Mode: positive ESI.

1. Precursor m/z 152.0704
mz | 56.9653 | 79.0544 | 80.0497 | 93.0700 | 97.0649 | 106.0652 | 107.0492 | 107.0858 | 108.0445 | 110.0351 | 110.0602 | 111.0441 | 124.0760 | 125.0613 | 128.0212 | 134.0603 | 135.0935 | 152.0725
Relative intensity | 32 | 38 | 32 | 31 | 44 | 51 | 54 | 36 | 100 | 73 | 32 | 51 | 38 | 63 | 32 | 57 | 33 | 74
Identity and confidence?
Neutral losses: H2O to 134.0603, CO to 124.0760, CH3NO to 107.0492, CH2O2 to 106.0652. Fragments with one fitting formula: 106.0652 C7H8N+, 93.0700 C7H9+, 80.0497 C5H6N+, 79.0544 C6H7+. tR 1.1 min.

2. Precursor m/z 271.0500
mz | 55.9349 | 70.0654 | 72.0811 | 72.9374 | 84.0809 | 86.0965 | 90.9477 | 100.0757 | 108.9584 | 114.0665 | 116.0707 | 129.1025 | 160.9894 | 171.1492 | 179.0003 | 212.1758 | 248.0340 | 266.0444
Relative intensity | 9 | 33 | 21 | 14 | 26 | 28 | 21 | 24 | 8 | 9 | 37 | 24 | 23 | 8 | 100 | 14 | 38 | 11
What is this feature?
Probably not a sample metabolite as such: iron adduct ion, FeC10H17NO4+. tR 1.2 min.

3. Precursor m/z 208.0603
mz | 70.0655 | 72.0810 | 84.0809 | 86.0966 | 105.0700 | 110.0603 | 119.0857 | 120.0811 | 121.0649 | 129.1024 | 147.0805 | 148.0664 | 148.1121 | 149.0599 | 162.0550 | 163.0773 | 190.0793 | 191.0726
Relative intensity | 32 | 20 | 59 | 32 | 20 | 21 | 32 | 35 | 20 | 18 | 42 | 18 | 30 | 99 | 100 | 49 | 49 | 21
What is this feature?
Tentative composition C10H10NO4+. tR 1.1 min.

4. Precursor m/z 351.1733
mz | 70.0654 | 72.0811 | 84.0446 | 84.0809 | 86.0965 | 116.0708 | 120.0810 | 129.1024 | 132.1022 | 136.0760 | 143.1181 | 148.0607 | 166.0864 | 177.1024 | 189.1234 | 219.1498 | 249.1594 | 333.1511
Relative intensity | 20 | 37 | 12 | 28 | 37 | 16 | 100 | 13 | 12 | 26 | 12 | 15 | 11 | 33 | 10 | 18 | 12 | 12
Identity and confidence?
C14H27N2O8+; most likely C14H26N2O8 as [M+H]+. No structure assigned. This scan alone may not settle the call. tR 1.1 min.
Annotated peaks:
70.0654 C4H8N+
72.0811 C4H10N+
84.0446 C4H6NO+
84.0809 C5H10N+
86.0965 C5H12N+
116.0708 C5H10NO2+
120.0810 C8H10N+
129.1024 C6H13N2O+
132.1022 C6H14NO2+
136.0760 C8H10NO+
143.1181 C7H15N2O+
148.0607 C5H10NO4+
166.0864 C9H12NO2+
177.1024 C10H13N2O+
189.1234 C8H17N2O3+
219.1498 C13H19N2O+

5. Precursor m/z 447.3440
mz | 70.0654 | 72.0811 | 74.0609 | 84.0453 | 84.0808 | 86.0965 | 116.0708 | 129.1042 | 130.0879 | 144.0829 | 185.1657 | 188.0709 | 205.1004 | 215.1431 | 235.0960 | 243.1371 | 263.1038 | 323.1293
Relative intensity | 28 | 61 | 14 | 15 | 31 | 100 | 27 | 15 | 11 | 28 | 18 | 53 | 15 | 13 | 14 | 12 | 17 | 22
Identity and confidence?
Fragments with one fitting formula: 116.0708 C5H10NO2+, 86.0965 C5H12N+, 84.0808 C5H10N+, 84.0453 C4H6NO+, 74.0609 C3H8NO+, 72.0811 C4H10N+, 70.0654 C4H8N+. tR 1.1 min.

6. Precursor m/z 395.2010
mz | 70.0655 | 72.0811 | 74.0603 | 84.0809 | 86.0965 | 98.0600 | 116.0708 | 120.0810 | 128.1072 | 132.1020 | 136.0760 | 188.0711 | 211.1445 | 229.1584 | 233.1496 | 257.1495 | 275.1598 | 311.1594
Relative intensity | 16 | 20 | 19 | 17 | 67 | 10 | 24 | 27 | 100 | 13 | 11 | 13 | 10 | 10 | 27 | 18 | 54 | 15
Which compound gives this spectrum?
Tentative composition C16H31N2O9+. tR 1.2 min.
Annotated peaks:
70.0655 C4H8N+
72.0811 C4H10N+
74.0603 C3H8NO+
84.0809 C5H10N+
86.0965 C5H12N+
98.0600 C5H8NO+
116.0708 C5H10NO2+
120.0810 C8H10N+
128.1072 C7H14NO+
132.1020 C6H14NO2+
136.0760 C8H10NO+
188.0711 C11H10NO2+
211.1445 C11H19N2O2+
233.1496 C10H21N2O4+
257.1495 C12H21N2O4+
275.1598 C12H23N2O5+
311.1594 C15H23N2O5+

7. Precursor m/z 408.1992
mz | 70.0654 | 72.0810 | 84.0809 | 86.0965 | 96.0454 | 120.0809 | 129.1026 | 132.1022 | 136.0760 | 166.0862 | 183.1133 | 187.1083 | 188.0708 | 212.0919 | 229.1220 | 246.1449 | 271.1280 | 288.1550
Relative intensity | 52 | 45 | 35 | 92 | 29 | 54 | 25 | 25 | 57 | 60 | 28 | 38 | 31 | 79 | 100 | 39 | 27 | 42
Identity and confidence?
C16H30N3O9+; most likely C16H29N3O9 as [M+H]+. No structure assigned. tR 1.1 min.
Annotated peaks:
70.0654 C4H8N+
72.0810 C4H10N+
84.0809 C5H10N+
86.0965 C5H12N+
96.0454 C5H6NO+
120.0809 C8H10N+
129.1026 C6H13N2O+
132.1022 C6H14NO2+
136.0760 C8H10NO+
166.0862 C9H12NO2+
183.1133 C9H15N2O2+
187.1083 C8H15N2O3+
188.0708 C11H10NO2+
212.0919 C10H14NO4+
229.1220 C15H17O2+
246.1449 C10H20N3O4+
271.1280 C12H19N2O5+
288.1550 C12H22N3O5+

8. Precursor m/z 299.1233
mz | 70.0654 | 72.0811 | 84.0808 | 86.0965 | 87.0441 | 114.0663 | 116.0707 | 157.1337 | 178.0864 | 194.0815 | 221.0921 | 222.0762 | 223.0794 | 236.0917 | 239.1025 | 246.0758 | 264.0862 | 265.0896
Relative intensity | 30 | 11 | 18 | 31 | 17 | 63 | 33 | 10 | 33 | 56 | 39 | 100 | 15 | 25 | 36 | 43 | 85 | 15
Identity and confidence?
Tentative composition C13H19N2O6+. tR 1.1 min.
Chance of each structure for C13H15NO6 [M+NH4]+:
O=C(O)CCc1cc(O)c2n(c1=O)C(C(=O)O)CCC2 0.16
other 0.84
Annotated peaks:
70.0654 C4H8N+
72.0811 C4H10N+
84.0808 C5H10N+
86.0965 C5H12N+
87.0441 C4H7O2+
116.0707 C5H10NO2+
178.0864 C10H12NO2+
194.0815 C10H12NO3+
221.0921 C11H13N2O3+
222.0762 C11H12NO4+
236.0917 C12H14NO4+
239.1025 C11H15N2O4+
246.0758 C13H12NO4+
264.0862 C13H14NO5+

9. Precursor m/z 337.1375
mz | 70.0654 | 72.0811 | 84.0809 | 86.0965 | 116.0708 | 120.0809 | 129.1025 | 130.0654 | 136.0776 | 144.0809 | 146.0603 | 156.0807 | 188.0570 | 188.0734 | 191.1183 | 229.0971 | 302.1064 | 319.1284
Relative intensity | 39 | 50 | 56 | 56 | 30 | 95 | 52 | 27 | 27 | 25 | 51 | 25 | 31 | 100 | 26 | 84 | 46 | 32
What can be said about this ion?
C16H21N2O6+; most likely C16H20N2O6 as [M+H]+. No structure assigned. Likely class: Carboxylic acids and derivatives. This scan alone may not settle the call. tR 1.1 min.
Annotated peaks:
70.0654 C4H8N+
72.0811 C4H10N+
84.0809 C5H10N+
86.0965 C5H12N+
116.0708 C5H10NO2+
120.0809 C8H10N+
129.1025 C6H13N2O+
130.0654 C9H8N+
144.0809 C10H10N+
146.0603 C9H8NO+
156.0807 C11H10N+
188.0570 C7H10NO5+
191.1183 C11H15N2O+
229.0971 C13H13N2O2+
319.1284 C16H19N2O5+

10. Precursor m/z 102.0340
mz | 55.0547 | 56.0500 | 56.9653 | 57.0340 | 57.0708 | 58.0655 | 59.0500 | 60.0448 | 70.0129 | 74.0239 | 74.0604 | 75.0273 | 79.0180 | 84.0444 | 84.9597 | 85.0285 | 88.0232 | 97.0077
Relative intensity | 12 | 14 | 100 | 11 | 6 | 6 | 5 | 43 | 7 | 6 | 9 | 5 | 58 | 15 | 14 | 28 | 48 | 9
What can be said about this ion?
Not annotated. tR 1.2 min.

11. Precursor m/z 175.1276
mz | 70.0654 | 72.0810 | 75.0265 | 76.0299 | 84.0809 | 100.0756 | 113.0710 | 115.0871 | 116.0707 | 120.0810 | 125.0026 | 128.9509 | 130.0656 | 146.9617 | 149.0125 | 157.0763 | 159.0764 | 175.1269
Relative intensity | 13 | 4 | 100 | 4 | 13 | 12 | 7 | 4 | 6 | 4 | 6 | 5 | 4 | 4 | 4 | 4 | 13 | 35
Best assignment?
Tentative composition C8H19N2S+. tR 1.1 min.
Annotated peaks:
70.0654 C4H8N+
75.0265 C3H7S+
84.0809 C5H10N+
175.1269 precursor

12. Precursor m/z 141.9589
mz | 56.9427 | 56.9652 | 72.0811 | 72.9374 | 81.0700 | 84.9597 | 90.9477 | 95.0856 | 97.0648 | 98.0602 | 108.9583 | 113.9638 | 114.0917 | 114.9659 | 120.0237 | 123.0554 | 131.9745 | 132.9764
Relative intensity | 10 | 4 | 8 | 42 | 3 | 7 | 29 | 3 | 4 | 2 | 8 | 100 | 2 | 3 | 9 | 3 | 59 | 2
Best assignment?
Reads as inorganic or metal-containing ion. tR 1.1 min.

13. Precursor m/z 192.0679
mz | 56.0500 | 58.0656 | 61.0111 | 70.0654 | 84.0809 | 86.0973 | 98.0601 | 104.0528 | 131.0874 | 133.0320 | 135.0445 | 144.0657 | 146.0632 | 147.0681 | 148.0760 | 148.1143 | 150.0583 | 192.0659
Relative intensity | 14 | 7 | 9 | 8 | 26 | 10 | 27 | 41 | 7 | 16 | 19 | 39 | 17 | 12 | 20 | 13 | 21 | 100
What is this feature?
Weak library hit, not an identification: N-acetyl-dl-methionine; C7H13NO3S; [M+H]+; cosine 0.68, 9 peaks. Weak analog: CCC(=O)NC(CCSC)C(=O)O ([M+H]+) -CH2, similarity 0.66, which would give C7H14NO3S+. Tentative formulas, best first: C7H14NO3S+ (67% of fragment height). Top candidate: [M+H]+ of C7H13NO3S. If C7H14NO3S+: main product ions: 150.0583 C5H12NO2S+, 146.0632 C6H12NOS+, 144.0657 C6H10NO3+, 133.0320 C5H9O2S+, 104.0528 C4H10NS+, 98.0601 C5H8NO+, 86.0973 C5H12N+, 84.0809 C5H10N+, 70.0654 C4H8N+, 61.0111 C2H5S+, 58.0656 C3H8N+, 56.0500 C3H6N+. Neutral losses: C2H2O to 150.0583, CH2O2 to 146.0632, CH4S to 144.0657. tR 1.1 min.

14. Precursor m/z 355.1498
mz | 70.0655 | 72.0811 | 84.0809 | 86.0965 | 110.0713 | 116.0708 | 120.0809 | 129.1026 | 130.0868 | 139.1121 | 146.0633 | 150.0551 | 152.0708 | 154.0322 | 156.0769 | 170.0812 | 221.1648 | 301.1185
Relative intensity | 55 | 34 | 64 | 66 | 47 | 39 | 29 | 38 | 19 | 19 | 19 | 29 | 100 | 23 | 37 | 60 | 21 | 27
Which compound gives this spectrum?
C16H23N2O7+; most likely C16H22N2O7 as [M+H]+. No structure assigned. tR 1.1 min.
Annotated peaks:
70.0655 C4H8N+
72.0811 C4H10N+
84.0809 C5H10N+
86.0965 C5H12N+
116.0708 C5H10NO2+
120.0809 C8H10N+
129.1026 C6H13N2O+
130.0868 C6H12NO2+
139.1121 C9H15O+
150.0551 C8H8NO2+
152.0708 C8H10NO2+
170.0812 C8H12NO3+
221.1648 C13H21N2O+
301.1185 C16H17N2O4+

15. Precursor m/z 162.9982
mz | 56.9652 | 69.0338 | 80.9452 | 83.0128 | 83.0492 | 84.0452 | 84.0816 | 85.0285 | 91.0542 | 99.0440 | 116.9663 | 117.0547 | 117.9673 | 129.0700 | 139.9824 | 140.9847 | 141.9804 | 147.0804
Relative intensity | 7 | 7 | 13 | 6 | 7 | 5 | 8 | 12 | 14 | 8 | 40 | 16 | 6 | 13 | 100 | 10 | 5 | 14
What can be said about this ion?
Reads as inorganic or metal-containing ion. This scan alone may not settle the call. tR 1.1 min.

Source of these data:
Organism or sample type: Mus musculus
Mass spectrometer: Q-Exactive
Preparation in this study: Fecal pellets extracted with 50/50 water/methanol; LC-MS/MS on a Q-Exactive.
Material: feces
Medium: high-fat diet
Dose: 4 weeks
Extract: 50/50 water/methanol
Time: collection 1
Cage: 11
Setting: On counter
Treatment: room air control
Latitude and longitude as deposited: 32.84 N, 117.26 W
Genotype: LDLR knockout
Data set: Mouse Fecal Metabolites
Tags: Mouse, Fecal, Feces
Repository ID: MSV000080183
